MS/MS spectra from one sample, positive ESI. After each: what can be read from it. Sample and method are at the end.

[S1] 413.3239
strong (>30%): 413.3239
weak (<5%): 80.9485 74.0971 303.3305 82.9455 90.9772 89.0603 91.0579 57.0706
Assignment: Ion formula probably C22H46NaO5+. Retention 32.3 min.

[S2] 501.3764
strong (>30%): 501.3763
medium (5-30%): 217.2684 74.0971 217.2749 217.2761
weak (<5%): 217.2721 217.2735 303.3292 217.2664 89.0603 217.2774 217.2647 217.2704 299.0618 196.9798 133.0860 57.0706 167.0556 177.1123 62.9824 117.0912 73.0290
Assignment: Ion formula probably C26H54NaO7+. Another ion of the same compound would help confirm this. Retention 32.6 min.

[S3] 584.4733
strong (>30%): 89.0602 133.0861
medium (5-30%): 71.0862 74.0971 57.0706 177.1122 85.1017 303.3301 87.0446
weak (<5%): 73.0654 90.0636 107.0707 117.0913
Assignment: Tentatively CCCCCCCCCCCCCCOCCOCCOCCOCCOCCOCCOCCOCCO or a related isomer (C30H62O9, [M+NH4]+). Class: Organooxygen compounds. (p = 0.53). Retention 34.0 min.
Fragment ions: 177.1122 C8H17O4+ | 133.0861 C6H13O3+ | 89.0602 C4H9O2+ | 87.0446 C4H7O2+ | 85.1017 C6H13+ | 71.0862 C5H11+ | 57.0706 C4H9+
Possible structures for C30H62O9 [M+NH4]+ (probability): CCCCCCCCCCCCCCOCCOCCOCCOCCOCCOCCOCCOCCO, p=0.36 | not listed, p=0.64

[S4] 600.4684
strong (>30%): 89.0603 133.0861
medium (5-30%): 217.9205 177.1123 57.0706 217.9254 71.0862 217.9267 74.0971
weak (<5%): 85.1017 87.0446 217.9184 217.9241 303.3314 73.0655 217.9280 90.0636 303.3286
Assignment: [M+NH4]+ of C30H62O10; probably Polidocanol, CCCCCCCCCCCCOCCOCCOCCOCCOCCOCCOCCOCCOCCO or a near isomer. Class: Organooxygen compounds. (p = 0.82). Retention 34.3 min.
Fragment ions: 177.1123 C8H17O4+ | 133.0861 C6H13O3+ | 89.0603 C4H9O2+ | 87.0446 C4H7O2+ | 85.1017 C6H13+ | 71.0862 C5H11+ | 57.0706 C4H9+
Possible structures for C30H62O10 [M+NH4]+ (probability): Polidocanol, CCCCCCCCCCCCOCCOCCOCCOCCOCCOCCOCCOCCOCCO, p=0.82 | not listed, p=0.18

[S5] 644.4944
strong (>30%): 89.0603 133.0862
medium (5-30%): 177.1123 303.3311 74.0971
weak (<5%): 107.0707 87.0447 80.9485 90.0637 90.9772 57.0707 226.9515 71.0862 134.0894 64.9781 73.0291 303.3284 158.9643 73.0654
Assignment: Tentatively CCCCCCCCCCCCOCCOCCOCCOCCOCCOCCOCCOCCOCCOCCO or a related isomer (C32H66O11, [M+NH4]+). Class: Organooxygen compounds. (p = 0.51). Retention 35.0 min.
Fragment ions: 177.1123 C8H17O4+ | 133.0862 C6H13O3+ | 107.0707 C4H11O3+ | 89.0603 C4H9O2+ | 87.0447 C4H7O2+
Possible structures for C32H66O11 [M+NH4]+ (probability): CCCCCCCCCCCCOCCOCCOCCOCCOCCOCCOCCOCCOCCOCCO, p=0.37 | not listed, p=0.63

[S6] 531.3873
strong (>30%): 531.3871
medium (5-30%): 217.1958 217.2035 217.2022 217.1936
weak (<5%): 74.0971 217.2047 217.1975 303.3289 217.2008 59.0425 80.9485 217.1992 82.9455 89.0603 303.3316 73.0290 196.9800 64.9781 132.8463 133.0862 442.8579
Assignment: Ion formula C27H56NaO8+; adduct and structure open. Another ion of the same compound would help confirm this. Retention 36.0 min.

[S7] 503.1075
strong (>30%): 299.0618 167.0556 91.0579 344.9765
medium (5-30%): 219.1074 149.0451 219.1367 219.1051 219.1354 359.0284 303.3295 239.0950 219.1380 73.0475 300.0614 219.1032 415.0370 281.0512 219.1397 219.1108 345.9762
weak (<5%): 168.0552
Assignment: Likely siloxane background ion. (p = 0.95). Retention 39.9 min.

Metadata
Organism or sample type: Vipera
MS platform: Q Exactive HF
Preparation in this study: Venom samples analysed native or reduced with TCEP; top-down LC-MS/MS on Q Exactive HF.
Treatment: native (not reduced)
Material: venom
Study: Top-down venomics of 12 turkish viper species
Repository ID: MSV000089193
